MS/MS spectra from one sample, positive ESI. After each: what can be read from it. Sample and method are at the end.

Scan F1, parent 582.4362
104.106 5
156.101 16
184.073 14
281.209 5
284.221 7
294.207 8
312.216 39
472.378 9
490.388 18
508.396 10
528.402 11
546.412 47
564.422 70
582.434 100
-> Ion formula probably C33H60NO7+. Estimated probability 0.86. Retention 8.3 min.
Peak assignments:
m/z 582.434 C33H60NO7+ precursor
m/z 564.422 C33H58NO6+ (loss of H2O)
m/z 546.412 C33H56NO5+ (loss of 2 H2O)
m/z 528.402 C33H54NO4+ (loss of 3 H2O)
m/z 508.396 C30H54NO5+ (loss of C3H6O2)
m/z 490.388 C30H52NO4+ (loss of C3H8O3)
m/z 472.378 C30H50NO3+
m/z 312.216 C17H30NO4+
m/z 284.221 C16H30NO3+
m/z 184.073 C9H12O4+•
m/z 156.101 C8H14NO2+
m/z 104.106 C5H14NO+

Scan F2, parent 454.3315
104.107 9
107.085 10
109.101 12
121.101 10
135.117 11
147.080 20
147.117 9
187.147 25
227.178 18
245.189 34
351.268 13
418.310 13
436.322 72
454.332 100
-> Ion formula probably C29H44NO3+. Estimated probability 0.63. Retention 8.3 min.
Peak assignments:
m/z 454.332 C29H44NO3+ precursor
m/z 245.189 C17H25O+
m/z 227.178 C17H23+
m/z 187.147 C14H19+
m/z 147.117 C11H15+
m/z 147.080 C10H11O+
m/z 135.117 C10H15+
m/z 121.101 C9H13+
m/z 109.101 C8H13+
m/z 107.085 C8H11+
m/z 104.107 C5H14NO+

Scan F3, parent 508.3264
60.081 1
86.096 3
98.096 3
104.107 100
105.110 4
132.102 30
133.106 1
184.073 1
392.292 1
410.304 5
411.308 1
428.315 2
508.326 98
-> Likely CCC=CCC=CCC=CCC=CCC=CCC(=O)OCC(O)COC(OCC[N+](C)(C)C)C(=O)[O-] or a close isomer (C28H45NO7, [M+H]+). Estimated probability 0.70. Retention 8.3 min.
Peak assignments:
m/z 508.326 C28H46NO7+ precursor
m/z 410.304 C27H40NO2+ (loss of CH6O5)
m/z 132.102 C6H14NO2+
m/z 104.107 C5H14NO+
Candidates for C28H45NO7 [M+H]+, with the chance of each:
CCC=CCC=CCC=CCC=CCC=CCC(=O)OCC(O)COC(OCC[N+](C)(C)C)C(=O)[O-]: 0.70
other: 0.30

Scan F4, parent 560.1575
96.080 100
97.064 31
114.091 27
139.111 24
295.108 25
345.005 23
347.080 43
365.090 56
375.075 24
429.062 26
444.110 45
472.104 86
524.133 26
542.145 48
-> Precursor loses H2O to 542.145. By mass alone: 139.111 C9H15O+, 114.091 C6H12NO+, 97.064 C6H9O+, 96.080 C6H10N+. Formula: undetermined. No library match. Retention 8.3 min.

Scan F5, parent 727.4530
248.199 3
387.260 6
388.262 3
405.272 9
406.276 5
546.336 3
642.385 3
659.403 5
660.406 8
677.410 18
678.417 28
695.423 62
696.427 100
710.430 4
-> Ion formula probably C41H63N2O9+. A better scan would help confirm this. Retention 8.5 min.

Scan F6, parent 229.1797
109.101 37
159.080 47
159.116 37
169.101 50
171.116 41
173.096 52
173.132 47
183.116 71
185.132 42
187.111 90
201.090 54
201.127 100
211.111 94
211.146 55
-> By mass alone: 171.116 C13H15+, 109.101 C8H13+. Formula: undetermined. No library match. Retention 8.5 min.

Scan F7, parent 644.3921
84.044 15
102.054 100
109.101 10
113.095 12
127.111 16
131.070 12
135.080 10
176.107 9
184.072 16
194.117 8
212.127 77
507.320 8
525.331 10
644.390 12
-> By mass alone: 135.080 C9H11O+, 131.070 C6H11O3+, 127.111 C8H15O+, 113.095 C7H13O+, 109.101 C8H13+, 102.054 C4H8NO2+, 84.044 C4H6NO+. Often a marker: 84.044 (glutamate or glutamine fragment); isomers are possible. Formula: undetermined. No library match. Retention 8.6 min.

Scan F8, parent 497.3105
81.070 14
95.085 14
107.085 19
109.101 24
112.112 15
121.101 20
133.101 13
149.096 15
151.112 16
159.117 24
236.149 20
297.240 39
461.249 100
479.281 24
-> Ion formula probably C27H45O8+. Estimated probability 0.80. Retention 8.6 min.
Peak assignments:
m/z 159.117 C12H15+
m/z 151.112 C10H15O+
m/z 149.096 C10H13O+
m/z 133.101 C10H13+
m/z 121.101 C9H13+
m/z 109.101 C8H13+
m/z 107.085 C8H11+
m/z 95.085 C7H11+
m/z 81.070 C6H9+

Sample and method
Source given for the study: environmental samples
Instrument: LTQ Orbitrap Elite
Material: seawater or river water
Setting: surf zone
Extract: PPL solid-phase extraction
Latitude and longitude as deposited: 32.87 N, 117.26 W
Method: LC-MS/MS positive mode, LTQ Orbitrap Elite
Title: IB2020 Ocean-Air transport Non-targted MS/MS pos mode (partial)
